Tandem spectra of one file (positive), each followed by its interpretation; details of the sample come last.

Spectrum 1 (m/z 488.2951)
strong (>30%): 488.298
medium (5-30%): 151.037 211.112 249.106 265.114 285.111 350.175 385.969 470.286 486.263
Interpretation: [M+Na]+ of C26H43NO6; a weak lead is glycocholic acid, CC(CCC(=O)NCC(=O)O)C1CCC2C3C(O)CC4CC(O)CCC4(C)C3CC(O)C12C or something close to it. A better scan would help confirm this. (p = 0.51). Eluted at 3.0 min.
Annotated peaks: 151.037 C6H8NaO3+; 211.112 C15H15O+; 285.111 C15H18NaO4+; 470.286 C26H41NNaO5+ loss of H2O; 488.298 C26H43NNaO6+ precursor

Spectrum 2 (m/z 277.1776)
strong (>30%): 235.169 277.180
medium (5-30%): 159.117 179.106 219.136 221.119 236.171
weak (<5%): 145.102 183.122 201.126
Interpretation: Tentative composition C17H25O3+. (p = 0.55). Eluted at 3.5 min.
Structure candidates for C17H24O3 [M+H]+, most likely first: C=C1C(C2C(CCC(C)=O)C2(C)C)=CCC1OC(C)=O (23%); something else (77%)
Annotated peaks: 145.102 C11H13+ loss of C6H12O3; 159.117 C12H15+ loss of C5H10O3; 179.106 C11H15O2+ loss of C6H10O; 201.126 C14H17O+ loss of C3H8O2; 219.136 C14H19O2+ loss of C3H6O; 221.119 C13H17O3+ loss of C4H8; 235.169 C15H23O2+ loss of C2H2O; 277.180 C17H25O3+ precursor

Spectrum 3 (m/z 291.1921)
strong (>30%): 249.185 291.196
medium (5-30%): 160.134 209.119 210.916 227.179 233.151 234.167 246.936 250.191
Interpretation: Tentative composition C16H28NaO3+. Another ion of the same compound would help confirm this. Eluted at 4.8 min.

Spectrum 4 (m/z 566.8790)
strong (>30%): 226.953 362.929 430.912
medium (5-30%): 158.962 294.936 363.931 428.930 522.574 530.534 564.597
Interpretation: Likely inorganic or metal-containing ion. A better scan would help confirm this. (p = 0.60). Eluted at 11.1 min.

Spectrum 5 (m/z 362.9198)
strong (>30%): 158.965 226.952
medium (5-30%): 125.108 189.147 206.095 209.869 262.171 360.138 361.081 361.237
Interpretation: Likely inorganic or metal-containing ion. (p = 0.80). Eluted at 11.4 min.

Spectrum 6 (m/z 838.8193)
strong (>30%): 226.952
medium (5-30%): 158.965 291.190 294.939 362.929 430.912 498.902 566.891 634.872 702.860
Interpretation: Probably not a sample metabolite as such: salt cluster ion, C9H11N2O25Na11K+. A better scan would help confirm this. (p = 0.68). Eluted at 11.5 min.

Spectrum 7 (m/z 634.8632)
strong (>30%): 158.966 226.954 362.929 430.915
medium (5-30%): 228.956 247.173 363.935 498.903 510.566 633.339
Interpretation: Likely inorganic or metal-containing ion. A better scan would help confirm this. (p = 0.76). Eluted at 11.6 min.

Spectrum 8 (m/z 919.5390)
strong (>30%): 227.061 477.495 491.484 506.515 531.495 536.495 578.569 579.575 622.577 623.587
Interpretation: Tentative composition C47H85O13P2+. A better scan would help confirm this. (p = 0.69). Eluted at 11.8 min.
Annotated peaks: 579.575 C38H75O3+

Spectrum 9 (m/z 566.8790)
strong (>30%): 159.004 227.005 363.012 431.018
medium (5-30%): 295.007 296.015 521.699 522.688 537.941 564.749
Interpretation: Likely inorganic or metal-containing ion. A better scan would help confirm this. (p = 0.66). Eluted at 12.2 min.

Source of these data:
Species: Cyanobacteria
MS platform: maXis
Preparation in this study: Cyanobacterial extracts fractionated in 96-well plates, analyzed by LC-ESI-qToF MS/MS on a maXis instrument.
Run details: method: LC-ESI-qToF MS/MS, maXis
Dataset: Cyanobacteria
MassIVE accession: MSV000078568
